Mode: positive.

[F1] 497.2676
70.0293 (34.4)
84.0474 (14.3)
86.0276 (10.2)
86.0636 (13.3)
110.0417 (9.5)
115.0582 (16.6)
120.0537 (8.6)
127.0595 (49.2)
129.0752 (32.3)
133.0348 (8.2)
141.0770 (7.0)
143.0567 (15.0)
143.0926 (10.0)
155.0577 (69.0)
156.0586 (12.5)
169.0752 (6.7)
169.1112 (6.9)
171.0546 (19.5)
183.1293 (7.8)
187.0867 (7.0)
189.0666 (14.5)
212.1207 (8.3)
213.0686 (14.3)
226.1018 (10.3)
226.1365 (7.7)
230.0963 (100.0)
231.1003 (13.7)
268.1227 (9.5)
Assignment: Fragments with one fitting formula: 143.0926 C5H11N4O+, 141.0770 C5H9N4O+, 70.0293 C3H4NO+. Formula: undetermined. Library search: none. Retention 2.3 min.

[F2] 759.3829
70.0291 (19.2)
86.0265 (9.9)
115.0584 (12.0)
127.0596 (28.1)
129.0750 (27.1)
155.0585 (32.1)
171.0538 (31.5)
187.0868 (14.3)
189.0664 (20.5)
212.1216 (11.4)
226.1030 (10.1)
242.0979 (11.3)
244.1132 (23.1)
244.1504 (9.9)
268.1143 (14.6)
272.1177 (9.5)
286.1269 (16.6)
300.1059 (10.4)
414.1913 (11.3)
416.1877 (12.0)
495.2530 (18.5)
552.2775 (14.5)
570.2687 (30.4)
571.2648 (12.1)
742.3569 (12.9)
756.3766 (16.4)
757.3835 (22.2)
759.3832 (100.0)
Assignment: Fragments with one fitting formula: 70.0291 C3H4NO+. Formula: undetermined. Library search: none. Retention 2.4 min.

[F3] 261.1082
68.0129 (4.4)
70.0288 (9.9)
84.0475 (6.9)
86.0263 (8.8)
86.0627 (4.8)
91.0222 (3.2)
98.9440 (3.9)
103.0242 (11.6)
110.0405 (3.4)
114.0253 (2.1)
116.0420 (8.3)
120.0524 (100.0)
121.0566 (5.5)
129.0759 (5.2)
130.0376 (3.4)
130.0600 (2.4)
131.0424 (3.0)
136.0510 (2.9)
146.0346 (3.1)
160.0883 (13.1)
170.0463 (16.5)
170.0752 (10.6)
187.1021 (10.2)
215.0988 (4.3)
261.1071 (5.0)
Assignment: Candidate ion formulas, none certain: C10H17N2O6+ (29% of fragment height). If right, neutral C10H16N2O6, [M+H]+. Assuming C10H17N2O6+: assigned ions: 70.0288 C3H4NO+, 68.0129 C3H2NO+. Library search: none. Retention 2.5 min.

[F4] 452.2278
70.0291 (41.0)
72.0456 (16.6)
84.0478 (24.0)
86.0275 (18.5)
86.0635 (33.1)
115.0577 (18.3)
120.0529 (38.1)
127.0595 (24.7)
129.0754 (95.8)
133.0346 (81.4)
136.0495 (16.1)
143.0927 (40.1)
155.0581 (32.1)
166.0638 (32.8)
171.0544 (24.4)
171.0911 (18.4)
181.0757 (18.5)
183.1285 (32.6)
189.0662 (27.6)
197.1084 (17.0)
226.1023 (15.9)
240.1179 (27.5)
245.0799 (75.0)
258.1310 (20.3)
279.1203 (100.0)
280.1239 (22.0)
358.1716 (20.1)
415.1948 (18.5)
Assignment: Fragments with one fitting formula: 171.0911 C11H11N2+, 143.0927 C5H11N4O+, 70.0291 C3H4NO+. Formula: undetermined. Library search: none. Retention 2.5 min.

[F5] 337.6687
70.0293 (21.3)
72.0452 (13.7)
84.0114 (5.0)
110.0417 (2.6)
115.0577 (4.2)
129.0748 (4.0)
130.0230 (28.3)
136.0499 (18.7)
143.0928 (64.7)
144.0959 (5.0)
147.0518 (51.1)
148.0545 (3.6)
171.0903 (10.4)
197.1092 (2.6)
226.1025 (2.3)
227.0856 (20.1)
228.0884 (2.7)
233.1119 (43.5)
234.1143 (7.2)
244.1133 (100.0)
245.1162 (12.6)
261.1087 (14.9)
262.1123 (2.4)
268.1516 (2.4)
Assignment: Fragments with one fitting formula: 70.0293 C3H4NO+. Formula: undetermined. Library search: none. Retention 2.5 min.

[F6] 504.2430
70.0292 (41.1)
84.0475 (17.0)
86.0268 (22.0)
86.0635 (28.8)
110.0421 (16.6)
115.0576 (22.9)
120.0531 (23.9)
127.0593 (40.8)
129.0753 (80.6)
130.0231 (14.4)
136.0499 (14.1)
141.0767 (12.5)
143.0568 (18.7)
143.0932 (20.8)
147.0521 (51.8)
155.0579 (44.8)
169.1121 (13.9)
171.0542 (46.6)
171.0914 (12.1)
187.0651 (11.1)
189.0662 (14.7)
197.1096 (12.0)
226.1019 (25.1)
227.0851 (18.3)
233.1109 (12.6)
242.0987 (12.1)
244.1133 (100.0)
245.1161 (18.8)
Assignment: Fragments with one fitting formula: 171.0914 C11H11N2+, 143.0932 C5H11N4O+, 141.0767 C5H9N4O+, 70.0292 C3H4NO+. Formula: undetermined. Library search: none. Retention 2.6 min.

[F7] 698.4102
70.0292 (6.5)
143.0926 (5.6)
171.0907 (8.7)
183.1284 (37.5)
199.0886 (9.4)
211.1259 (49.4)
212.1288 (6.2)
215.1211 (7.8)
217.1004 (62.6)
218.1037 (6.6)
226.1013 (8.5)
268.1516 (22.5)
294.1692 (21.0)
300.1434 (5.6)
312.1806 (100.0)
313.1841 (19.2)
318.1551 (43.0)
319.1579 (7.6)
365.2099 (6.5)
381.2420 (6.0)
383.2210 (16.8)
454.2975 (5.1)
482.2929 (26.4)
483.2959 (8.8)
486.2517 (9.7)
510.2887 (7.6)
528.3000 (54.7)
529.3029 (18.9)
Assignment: Fragments with one fitting formula: 143.0926 C5H11N4O+, 70.0292 C3H4NO+. Formula: undetermined. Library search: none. Retention 2.7 min.

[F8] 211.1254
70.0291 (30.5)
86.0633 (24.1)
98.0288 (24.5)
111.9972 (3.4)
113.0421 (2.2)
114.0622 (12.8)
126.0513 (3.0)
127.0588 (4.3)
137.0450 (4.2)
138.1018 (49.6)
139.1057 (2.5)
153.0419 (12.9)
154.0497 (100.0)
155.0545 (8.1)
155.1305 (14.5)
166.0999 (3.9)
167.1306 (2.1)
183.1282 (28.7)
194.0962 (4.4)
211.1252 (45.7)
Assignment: Formula: undetermined. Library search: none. Retention 2.7 min.

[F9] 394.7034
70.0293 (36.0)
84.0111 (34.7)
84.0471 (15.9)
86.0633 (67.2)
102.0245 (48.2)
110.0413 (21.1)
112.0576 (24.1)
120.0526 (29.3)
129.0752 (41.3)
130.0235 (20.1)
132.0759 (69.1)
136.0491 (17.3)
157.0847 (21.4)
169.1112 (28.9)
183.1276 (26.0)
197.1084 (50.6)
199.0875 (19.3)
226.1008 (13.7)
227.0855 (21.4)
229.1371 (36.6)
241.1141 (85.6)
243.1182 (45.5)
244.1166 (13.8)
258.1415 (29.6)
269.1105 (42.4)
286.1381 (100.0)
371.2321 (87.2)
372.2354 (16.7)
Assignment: Fragments with one fitting formula: 70.0293 C3H4NO+. Formula: undetermined. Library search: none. Retention 2.7 min.

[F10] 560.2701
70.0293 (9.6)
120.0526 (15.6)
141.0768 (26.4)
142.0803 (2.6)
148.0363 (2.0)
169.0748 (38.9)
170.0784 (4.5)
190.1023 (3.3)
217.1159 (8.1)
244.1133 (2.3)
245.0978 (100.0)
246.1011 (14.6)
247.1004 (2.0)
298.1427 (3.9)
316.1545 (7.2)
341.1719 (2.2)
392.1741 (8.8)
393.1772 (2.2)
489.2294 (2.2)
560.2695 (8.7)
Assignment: Fragments with one fitting formula: 141.0768 C5H9N4O+, 70.0293 C3H4NO+. Formula: undetermined. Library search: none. Retention 2.7 min.

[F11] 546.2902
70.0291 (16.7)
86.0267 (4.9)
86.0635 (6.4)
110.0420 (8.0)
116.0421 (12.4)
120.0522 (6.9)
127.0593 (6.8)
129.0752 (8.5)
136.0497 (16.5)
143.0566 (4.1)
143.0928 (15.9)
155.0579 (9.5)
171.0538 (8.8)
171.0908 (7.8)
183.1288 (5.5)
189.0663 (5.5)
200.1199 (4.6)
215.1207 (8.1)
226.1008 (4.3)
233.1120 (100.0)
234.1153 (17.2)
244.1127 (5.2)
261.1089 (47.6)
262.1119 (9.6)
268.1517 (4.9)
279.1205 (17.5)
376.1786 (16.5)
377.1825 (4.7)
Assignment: Fragments with one fitting formula: 143.0928 C5H11N4O+, 70.0291 C3H4NO+. Formula: undetermined. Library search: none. Retention 2.7 min.

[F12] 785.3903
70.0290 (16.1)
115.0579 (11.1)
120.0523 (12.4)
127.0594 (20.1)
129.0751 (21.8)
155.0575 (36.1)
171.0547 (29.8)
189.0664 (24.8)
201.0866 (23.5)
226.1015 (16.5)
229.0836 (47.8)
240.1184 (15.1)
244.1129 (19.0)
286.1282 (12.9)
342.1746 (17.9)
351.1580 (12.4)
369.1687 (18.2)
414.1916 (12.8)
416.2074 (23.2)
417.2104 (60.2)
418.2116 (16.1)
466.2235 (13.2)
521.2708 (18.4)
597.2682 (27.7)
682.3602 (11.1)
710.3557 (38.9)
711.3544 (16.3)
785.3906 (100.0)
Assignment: Mass differences fit C2H5NO2 to 710.3557. Fragments with one fitting formula: 70.0290 C3H4NO+. Formula: undetermined. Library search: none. Retention 2.7 min.

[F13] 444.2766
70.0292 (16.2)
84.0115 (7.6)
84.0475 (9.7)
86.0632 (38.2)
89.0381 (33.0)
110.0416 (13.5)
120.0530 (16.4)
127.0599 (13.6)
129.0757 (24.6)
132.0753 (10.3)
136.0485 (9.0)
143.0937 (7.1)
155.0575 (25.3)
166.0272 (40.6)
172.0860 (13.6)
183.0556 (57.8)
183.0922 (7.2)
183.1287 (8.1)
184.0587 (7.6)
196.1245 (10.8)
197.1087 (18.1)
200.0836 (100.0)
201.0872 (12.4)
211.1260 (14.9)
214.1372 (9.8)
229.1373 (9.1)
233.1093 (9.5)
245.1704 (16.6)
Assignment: Fragments with one fitting formula: 89.0381 C7H5+, 70.0292 C3H4NO+. Formula: undetermined. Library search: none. Retention 2.7 min.

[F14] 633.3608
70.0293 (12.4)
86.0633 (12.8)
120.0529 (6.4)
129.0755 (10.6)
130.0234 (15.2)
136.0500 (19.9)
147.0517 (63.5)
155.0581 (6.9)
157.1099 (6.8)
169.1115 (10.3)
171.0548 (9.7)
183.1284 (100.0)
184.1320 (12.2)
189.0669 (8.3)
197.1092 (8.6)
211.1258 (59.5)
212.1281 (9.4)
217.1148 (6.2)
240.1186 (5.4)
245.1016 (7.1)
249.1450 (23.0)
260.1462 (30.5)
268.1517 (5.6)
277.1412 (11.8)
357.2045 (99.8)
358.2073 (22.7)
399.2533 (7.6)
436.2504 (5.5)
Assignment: Fragments with one fitting formula: 136.0500 C6H6N3O+, 70.0293 C3H4NO+. Formula: undetermined. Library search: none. Retention 2.8 min.

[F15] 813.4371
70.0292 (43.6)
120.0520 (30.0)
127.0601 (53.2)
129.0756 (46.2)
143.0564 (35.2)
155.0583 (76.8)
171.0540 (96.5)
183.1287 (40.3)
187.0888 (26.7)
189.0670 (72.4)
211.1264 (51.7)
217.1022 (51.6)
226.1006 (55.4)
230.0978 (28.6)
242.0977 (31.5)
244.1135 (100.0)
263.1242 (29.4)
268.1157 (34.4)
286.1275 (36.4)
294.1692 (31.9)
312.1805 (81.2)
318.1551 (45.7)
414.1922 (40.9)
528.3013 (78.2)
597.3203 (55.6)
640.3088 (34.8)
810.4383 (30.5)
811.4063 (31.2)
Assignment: Fragments with one fitting formula: 70.0292 C3H4NO+. Formula: undetermined. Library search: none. Retention 2.8 min.

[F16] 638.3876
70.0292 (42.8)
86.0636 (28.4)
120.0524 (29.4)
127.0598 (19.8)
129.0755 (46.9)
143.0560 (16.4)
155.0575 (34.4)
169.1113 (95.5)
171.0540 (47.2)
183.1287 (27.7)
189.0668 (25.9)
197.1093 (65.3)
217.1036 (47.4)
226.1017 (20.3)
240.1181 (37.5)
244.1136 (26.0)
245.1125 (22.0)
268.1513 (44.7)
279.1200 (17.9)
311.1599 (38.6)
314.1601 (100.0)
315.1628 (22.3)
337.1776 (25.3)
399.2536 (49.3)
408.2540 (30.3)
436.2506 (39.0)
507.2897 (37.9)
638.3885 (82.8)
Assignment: Fragments with one fitting formula: 70.0292 C3H4NO+. Formula: undetermined. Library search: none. Retention 2.8 min.

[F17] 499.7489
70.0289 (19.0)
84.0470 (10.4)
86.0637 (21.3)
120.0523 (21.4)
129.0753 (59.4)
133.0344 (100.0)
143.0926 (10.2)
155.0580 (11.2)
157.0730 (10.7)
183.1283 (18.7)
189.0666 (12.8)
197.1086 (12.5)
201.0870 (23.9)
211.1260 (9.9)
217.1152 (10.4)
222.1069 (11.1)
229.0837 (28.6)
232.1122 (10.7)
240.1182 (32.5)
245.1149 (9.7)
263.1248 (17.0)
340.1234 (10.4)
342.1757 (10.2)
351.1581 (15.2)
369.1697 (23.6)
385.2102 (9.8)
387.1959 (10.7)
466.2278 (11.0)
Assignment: Fragments with one fitting formula: 143.0926 C5H11N4O+, 70.0289 C3H4NO+. Formula: undetermined. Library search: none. Retention 2.8 min.

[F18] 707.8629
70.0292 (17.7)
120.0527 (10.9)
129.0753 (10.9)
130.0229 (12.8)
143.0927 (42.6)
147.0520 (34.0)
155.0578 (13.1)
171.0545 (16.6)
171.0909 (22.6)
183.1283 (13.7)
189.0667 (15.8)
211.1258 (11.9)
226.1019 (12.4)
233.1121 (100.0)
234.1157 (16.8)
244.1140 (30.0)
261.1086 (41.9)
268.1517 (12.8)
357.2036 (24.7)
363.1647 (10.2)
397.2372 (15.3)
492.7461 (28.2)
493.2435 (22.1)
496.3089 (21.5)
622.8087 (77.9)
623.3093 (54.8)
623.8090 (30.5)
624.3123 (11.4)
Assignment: Fragments with one fitting formula: 143.0927 C5H11N4O+, 70.0292 C3H4NO+. Formula: undetermined. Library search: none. Retention 2.8 min.

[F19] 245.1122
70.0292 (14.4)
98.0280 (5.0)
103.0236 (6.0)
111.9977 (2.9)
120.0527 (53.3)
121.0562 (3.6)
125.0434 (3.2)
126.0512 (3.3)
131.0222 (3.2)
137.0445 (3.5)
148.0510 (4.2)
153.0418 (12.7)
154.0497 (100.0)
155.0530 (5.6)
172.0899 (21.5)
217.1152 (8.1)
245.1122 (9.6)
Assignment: Fragments with one fitting formula: 154.0497 C7H8NO3+, 70.0292 C3H4NO+. Formula: undetermined. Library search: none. Retention 2.8 min.

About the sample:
Source: Staphylococcus sp.
Mass spectrometer: impact HD
Preparation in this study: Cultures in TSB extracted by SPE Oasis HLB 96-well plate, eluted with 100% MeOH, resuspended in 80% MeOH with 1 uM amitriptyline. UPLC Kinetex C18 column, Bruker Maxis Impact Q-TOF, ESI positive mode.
Setting: human skin isolate
Material: culture extract of skin isolate
Medium: TSB
Extract: SPE HLB, 100% MeOH elution
Data set: Human Skin Microbiome Isolates
